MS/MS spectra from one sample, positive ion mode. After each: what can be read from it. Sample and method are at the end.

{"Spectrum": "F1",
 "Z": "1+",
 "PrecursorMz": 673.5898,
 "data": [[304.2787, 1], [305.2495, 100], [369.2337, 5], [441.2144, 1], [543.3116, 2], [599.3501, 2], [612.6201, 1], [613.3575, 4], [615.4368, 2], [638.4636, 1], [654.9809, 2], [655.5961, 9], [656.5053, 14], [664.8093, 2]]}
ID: Ion formula probably C45H78NaO2+. A better scan would help confirm this. Observed at 29.6 min.

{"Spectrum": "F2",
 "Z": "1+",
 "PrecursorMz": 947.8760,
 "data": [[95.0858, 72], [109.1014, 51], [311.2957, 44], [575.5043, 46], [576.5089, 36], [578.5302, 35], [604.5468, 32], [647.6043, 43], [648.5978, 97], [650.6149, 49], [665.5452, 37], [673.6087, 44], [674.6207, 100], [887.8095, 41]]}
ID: Ion formula probably C59H115N2O6+. A better scan would help confirm this. Confidence 0.74. Observed at 29.6 min.
Annotated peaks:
- 887.8095 C57H107O6+ (C2H8N2 lost)
- 673.6087 C39H81N2O6+
- 665.5452 C39H73N2O6+
- 575.5043 C37H67O4+
- 311.2957 C20H39O2+
- 109.1014 C8H13+
- 95.0858 C7H11+

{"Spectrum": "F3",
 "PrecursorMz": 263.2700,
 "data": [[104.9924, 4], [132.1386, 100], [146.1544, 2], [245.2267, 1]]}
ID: Ion formula probably C14H35N2O2+. Confidence 0.74. Observed at 29.6 min.
Annotated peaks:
- 132.1386 C7H18NO+

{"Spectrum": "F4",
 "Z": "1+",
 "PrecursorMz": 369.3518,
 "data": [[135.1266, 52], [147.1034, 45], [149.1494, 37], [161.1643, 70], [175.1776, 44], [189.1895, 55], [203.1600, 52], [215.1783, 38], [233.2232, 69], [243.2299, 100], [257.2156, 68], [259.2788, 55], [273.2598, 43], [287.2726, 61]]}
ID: Ion formula probably C27H45+. A better scan would help confirm this. Much of the strong signal is not assigned to this ion. Observed at 29.6 min.

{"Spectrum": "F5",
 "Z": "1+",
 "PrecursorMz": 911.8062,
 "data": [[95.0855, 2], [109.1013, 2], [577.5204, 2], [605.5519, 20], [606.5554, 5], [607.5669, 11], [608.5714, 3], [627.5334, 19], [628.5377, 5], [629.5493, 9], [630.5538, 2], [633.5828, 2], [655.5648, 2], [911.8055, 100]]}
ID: C57H108NaO6+; most likely C57H108O6 as [M+Na]+. No structure assigned. Confidence 0.87. Observed at 29.6 min.
Annotated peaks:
- 911.8055 C57H108NaO6+ precursor
- 655.5648 C41H76NaO4+
- 627.5334 C39H72NaO4+
- 605.5519 C39H73O4+
- 577.5204 C37H69O4+
- 109.1013 C8H13+
- 95.0855 C7H11+

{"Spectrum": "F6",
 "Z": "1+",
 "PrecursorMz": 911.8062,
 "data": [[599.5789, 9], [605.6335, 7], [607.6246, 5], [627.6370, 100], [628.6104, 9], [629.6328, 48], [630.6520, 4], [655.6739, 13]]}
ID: The ion is C57H108NaO6+. A better scan would help confirm this. Observed at 29.7 min.

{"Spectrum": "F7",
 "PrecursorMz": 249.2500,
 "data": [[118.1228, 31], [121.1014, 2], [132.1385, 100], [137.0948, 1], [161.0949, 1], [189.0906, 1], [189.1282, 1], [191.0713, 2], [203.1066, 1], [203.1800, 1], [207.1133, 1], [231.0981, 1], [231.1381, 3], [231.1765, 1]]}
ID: Unknown. Observed at 29.7 min.

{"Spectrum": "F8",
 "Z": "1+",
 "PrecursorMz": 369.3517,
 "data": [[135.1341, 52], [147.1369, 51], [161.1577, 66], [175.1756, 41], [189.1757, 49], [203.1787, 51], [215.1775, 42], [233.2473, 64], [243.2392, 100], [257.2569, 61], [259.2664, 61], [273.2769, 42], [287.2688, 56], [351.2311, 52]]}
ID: Ion formula probably C27H45+. A better scan would help confirm this. Much of the strong signal is not assigned to this ion. Observed at 29.9 min.

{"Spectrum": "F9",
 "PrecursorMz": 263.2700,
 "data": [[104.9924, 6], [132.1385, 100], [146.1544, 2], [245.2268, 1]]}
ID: Ion formula probably C14H35N2O2+. Confidence 0.74. Observed at 29.9 min.
Annotated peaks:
- 132.1385 C7H18NO+

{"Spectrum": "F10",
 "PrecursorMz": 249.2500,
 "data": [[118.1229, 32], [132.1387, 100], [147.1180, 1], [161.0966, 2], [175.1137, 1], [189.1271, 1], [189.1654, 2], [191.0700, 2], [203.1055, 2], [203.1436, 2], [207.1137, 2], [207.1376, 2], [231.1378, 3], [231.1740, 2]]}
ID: No confident match or formula. Observed at 29.9 min.

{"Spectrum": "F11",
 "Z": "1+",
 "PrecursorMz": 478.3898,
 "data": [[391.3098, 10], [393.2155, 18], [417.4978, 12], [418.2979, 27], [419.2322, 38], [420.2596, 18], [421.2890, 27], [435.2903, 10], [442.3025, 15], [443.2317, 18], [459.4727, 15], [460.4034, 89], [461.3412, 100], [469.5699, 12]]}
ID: Ion formula probably C29H52NO4+. A better scan would help confirm this. Observed at 29.9 min.

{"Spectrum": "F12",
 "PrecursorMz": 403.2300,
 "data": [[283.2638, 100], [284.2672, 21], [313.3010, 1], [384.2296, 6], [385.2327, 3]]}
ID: Tentative formulas, best first: C24H35O3S+ (51% of fragment height). Observed at 30.0 min.

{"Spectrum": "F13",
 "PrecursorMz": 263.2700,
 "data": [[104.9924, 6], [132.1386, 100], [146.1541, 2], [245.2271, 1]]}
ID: Ion formula probably C14H35N2O2+. Confidence 0.74. Observed at 30.1 min.
Annotated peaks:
- 132.1386 C7H18NO+

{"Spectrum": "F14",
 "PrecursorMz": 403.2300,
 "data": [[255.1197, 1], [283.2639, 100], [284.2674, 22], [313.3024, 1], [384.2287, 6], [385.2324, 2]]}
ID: Tentative formulas, best first: C24H35O3S+ (54% of fragment height). Observed at 30.1 min.

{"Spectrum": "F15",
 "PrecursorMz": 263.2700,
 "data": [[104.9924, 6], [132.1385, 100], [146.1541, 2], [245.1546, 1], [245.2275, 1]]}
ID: Ion formula probably C14H35N2O2+. Confidence 0.74. Observed at 30.3 min.
Annotated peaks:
- 132.1385 C7H18NO+

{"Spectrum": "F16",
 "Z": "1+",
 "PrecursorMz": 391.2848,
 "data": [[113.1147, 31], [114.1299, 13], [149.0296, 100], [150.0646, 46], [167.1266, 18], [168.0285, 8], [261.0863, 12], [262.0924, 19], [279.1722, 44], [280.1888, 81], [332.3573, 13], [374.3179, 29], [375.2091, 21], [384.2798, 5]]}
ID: The ion is C24H39O4+. A better scan would help confirm this. Much of the strong signal is not assigned to this ion. Observed at 30.3 min.

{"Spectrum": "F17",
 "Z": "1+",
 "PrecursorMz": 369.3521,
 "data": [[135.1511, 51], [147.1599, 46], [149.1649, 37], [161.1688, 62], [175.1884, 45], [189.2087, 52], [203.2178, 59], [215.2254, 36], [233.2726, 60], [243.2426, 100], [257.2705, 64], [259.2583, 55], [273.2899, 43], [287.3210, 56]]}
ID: The ion is C27H45+. A better scan would help confirm this. Much of the strong signal is not assigned to this ion. Observed at 30.3 min.

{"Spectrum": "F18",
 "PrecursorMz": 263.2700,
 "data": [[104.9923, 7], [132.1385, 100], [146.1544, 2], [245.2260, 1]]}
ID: Ion formula probably C14H35N2O2+. Confidence 0.74. Observed at 30.5 min.
Annotated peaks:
- 132.1385 C7H18NO+

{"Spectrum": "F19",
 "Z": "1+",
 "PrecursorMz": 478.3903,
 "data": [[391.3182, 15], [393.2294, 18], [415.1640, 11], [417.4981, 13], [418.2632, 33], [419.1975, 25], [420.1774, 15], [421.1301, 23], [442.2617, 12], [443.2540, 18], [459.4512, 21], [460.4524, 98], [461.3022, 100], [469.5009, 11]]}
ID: Ion formula probably C29H52NO4+. A better scan would help confirm this. Observed at 30.5 min.

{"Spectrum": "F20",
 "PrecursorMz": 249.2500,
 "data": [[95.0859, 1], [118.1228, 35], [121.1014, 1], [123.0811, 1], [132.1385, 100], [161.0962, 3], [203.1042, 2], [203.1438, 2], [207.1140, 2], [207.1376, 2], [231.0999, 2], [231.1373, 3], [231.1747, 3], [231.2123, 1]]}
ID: No confident match or formula. Observed at 30.5 min.

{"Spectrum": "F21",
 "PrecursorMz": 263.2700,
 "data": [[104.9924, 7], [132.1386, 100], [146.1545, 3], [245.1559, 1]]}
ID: Ion formula probably C14H35N2O2+. Confidence 0.74. Observed at 30.8 min.
Annotated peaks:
- 132.1386 C7H18NO+

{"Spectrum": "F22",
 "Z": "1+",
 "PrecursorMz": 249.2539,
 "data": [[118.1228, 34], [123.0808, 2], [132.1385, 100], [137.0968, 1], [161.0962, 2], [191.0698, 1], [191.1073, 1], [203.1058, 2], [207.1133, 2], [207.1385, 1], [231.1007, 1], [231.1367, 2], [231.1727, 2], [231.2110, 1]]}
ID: Fragments with one fitting formula: 132.1385 C7H18NO+, 118.1228 C6H16NO+. Observed at 30.8 min.

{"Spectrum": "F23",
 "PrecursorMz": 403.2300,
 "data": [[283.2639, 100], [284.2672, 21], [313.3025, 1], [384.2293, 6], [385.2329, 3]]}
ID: Tentative formulas, best first: C24H35O3S+ (51% of fragment height). Observed at 30.9 min.

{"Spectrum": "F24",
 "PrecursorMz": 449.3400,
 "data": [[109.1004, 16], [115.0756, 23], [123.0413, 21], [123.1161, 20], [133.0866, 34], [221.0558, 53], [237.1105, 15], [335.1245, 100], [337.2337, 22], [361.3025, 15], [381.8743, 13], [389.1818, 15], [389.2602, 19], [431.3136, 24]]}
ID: Ion formula probably C26H45N2O4+. A better scan would help confirm this. Observed at 30.9 min.

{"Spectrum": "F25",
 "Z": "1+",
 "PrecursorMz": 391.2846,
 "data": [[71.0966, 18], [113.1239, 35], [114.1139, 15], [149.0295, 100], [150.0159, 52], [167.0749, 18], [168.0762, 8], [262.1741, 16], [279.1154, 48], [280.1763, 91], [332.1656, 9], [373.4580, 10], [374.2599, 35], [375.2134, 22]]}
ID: The ion is C24H39O4+. A better scan would help confirm this. Much of the strong signal is not assigned to this ion. Observed at 31.0 min.

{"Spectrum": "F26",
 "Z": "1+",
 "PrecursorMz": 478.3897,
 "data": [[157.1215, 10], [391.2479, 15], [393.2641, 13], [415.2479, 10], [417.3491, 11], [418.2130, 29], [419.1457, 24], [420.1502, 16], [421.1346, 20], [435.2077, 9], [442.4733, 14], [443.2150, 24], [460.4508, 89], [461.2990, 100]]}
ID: Ion formula probably C29H52NO4+. A better scan would help confirm this. Observed at 31.1 min.

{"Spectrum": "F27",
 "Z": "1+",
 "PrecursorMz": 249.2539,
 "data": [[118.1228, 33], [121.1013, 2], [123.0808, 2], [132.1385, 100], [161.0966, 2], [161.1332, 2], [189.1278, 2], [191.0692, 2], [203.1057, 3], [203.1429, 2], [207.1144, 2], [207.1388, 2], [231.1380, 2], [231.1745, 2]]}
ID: Fragments with one fitting formula: 132.1385 C7H18NO+, 118.1228 C6H16NO+. Observed at 31.1 min.

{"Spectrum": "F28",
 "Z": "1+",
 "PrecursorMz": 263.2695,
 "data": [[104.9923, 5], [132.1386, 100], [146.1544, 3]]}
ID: Ion formula probably C14H35N2O2+. Confidence 0.74. Observed at 31.1 min.
Annotated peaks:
- 132.1386 C7H18NO+

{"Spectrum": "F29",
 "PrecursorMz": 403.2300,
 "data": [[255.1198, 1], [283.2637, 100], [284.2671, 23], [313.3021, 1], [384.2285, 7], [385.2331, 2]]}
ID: Tentative formulas, best first: C24H35O3S+ (53% of fragment height). Observed at 31.3 min.

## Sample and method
Instrument: LTQ Velos ETD
Preparation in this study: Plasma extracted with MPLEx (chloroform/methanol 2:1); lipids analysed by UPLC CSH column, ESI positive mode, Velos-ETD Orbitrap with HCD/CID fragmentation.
Run type: pooled QC
Method: LC-MS/MS lipidomics, positive mode
Title: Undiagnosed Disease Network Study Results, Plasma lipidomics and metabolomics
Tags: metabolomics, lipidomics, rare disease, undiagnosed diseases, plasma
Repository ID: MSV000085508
